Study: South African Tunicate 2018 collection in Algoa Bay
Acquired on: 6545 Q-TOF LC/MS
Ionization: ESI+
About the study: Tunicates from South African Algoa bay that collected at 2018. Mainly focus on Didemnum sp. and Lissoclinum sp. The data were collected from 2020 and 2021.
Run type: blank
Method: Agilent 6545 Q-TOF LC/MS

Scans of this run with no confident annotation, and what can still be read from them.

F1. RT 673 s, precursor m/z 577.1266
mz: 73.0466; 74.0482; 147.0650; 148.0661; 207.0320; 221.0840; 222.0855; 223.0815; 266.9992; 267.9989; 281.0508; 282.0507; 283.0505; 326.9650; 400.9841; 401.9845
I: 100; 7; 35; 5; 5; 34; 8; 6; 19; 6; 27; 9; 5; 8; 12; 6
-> Reads as siloxane background ion.

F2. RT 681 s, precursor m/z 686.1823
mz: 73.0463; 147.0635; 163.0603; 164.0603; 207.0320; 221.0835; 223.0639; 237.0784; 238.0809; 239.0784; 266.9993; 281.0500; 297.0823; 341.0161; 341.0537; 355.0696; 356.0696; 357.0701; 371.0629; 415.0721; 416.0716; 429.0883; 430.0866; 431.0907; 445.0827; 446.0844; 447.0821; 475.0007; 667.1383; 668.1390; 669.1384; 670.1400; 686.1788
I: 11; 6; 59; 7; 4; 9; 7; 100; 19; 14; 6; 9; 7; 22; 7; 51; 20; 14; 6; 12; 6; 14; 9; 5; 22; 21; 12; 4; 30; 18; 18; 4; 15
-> Reads as siloxane background ion. This scan alone may not settle the call.

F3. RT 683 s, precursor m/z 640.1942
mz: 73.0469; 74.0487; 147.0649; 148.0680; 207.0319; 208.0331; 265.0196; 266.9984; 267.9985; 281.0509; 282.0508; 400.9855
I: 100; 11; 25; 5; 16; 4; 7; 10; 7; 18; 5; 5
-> Reads as siloxane background ion.

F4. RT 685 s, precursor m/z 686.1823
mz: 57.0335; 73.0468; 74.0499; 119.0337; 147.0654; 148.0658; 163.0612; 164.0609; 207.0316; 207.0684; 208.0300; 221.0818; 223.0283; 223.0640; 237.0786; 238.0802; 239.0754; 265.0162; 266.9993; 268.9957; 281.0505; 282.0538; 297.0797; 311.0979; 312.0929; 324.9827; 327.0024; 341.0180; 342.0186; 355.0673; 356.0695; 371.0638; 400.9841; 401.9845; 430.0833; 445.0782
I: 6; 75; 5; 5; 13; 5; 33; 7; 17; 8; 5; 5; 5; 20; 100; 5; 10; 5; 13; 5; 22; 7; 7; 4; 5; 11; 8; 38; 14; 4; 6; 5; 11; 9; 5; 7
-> Reads as siloxane background ion.

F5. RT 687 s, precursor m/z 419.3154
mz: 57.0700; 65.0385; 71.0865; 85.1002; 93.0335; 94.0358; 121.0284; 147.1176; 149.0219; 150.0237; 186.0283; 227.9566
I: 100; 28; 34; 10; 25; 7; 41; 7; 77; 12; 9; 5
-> The ion is C26H43O4+. Likely class: Benzene and substituted derivatives. This scan alone may not settle the call.
Ranked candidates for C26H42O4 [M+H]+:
Maxacalcitol, C=C1C(=CC=C2CCCC3(C)C2CCC3C(C)OCCC(C)(C)O)CC(O)CC1O: 0.23
Diisononyl phthalate, CC(C)CCCCCCOC(=O)c1ccccc1C(=O)OCCCCCCC(C)C: 0.14
Bis(3,5,5-trimethylhexyl) phthalate, CC(CCOC(=O)c1ccccc1C(=O)OCCC(C)CC(C)(C)C)CC(C)(C)C: 0.05
Octyl decyl phthalate, CCCCCCCCCCOC(=O)c1ccccc1C(=O)OCCCCCCCC: 0.04
Dinonyl phthalate, CCCCCCCCCOC(=O)c1ccccc1C(=O)OCCCCCCCCC: 0.03
none of these: 0.51
Peaks:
57.0700 = C4H9+
65.0385 = C5H5+
71.0865 = C5H11+
85.1002 = C6H13+
93.0335 = C6H5O+
121.0284 = C7H5O2+
147.1176 = C11H15+

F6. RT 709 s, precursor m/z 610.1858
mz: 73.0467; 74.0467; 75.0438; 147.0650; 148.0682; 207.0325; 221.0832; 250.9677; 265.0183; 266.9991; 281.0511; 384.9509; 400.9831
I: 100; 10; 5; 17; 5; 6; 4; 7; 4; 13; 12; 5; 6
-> Reads as siloxane background ion.

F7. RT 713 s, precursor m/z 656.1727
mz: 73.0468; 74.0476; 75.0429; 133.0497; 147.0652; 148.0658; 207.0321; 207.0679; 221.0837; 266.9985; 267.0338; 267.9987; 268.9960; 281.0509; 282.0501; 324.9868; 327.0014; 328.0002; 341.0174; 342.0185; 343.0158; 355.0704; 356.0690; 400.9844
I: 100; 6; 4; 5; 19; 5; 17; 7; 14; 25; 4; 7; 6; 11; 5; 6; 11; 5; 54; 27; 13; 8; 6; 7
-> Reads as siloxane background ion.

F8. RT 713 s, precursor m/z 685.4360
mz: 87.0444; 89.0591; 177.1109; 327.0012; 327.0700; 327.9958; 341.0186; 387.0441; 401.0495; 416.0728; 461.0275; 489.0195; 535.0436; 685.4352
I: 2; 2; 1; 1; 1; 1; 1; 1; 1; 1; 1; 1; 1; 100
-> The ion is C42H63NaO4P+. Another ion of the same compound would help confirm this.

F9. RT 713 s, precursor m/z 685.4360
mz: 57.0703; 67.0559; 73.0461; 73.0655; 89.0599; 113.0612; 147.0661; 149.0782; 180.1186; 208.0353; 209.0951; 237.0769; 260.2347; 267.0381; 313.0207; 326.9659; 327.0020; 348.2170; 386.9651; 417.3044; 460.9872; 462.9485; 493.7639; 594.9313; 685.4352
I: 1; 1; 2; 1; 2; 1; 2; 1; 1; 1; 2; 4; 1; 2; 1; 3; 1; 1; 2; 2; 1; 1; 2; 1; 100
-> The ion is C42H63NaO4P+. Another ion of the same compound would help confirm this.

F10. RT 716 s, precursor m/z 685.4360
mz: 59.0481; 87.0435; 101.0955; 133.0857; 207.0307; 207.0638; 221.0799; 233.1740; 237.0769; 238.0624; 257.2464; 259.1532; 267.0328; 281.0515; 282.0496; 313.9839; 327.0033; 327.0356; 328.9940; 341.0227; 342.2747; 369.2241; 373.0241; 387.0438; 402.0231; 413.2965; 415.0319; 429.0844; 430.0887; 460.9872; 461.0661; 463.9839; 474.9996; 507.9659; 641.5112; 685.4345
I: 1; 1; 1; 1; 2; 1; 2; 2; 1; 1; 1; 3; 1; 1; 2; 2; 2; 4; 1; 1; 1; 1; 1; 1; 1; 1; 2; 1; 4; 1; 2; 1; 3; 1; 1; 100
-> The ion is C42H63NaO4P+. Another ion of the same compound would help confirm this.

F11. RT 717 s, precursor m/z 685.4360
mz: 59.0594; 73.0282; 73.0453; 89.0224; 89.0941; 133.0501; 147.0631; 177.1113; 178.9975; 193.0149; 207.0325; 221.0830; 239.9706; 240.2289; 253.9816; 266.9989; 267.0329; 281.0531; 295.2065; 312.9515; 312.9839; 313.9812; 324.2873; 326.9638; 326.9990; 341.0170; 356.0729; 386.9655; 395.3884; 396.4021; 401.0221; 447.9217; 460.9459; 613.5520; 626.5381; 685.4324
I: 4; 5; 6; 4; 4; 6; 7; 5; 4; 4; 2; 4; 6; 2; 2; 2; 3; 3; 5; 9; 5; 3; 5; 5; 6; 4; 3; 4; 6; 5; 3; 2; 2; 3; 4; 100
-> The ion is C42H63NaO4P+. Another ion of the same compound would help confirm this.

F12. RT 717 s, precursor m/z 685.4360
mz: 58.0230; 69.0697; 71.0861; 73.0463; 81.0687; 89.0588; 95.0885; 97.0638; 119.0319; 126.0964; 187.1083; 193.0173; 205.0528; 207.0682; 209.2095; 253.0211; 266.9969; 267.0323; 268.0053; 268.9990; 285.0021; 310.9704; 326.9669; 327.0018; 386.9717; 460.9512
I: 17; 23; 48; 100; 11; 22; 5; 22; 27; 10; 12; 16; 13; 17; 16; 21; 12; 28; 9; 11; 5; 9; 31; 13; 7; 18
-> The ion is C42H63NaO4P+. Another ion of the same compound would help confirm this.

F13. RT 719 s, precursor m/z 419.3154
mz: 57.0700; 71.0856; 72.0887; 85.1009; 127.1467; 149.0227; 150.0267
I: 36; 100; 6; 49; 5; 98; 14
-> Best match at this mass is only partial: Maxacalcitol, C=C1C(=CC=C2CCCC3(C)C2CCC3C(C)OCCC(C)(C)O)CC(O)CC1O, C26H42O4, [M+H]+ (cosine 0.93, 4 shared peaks). Formula candidates: C26H43O4+, score 0.88. Top candidate: [M+H]+ of C26H42O4. Assuming C26H43O4+: peaks explained: 149.0227 C8H5O3+, 85.1009 C6H13+, 71.0856 C5H11+, 57.0700 C4H9+.

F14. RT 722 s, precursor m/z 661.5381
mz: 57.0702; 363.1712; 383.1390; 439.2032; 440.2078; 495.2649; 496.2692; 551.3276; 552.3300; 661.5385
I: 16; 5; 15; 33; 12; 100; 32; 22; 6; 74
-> Ion formula probably C39H74NaO6+. Some main peaks are unassigned, so the spectrum may be mixed.

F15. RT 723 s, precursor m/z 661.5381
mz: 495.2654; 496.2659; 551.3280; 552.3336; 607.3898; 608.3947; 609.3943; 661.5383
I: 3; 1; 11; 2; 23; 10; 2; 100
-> Ion formula probably C39H74NaO6+. This scan alone may not settle the call.

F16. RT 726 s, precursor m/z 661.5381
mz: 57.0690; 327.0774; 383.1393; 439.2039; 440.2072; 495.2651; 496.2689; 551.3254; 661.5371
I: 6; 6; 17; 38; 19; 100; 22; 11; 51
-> Ion formula probably C39H74NaO6+. Some main peaks are unassigned, so the spectrum may be mixed.
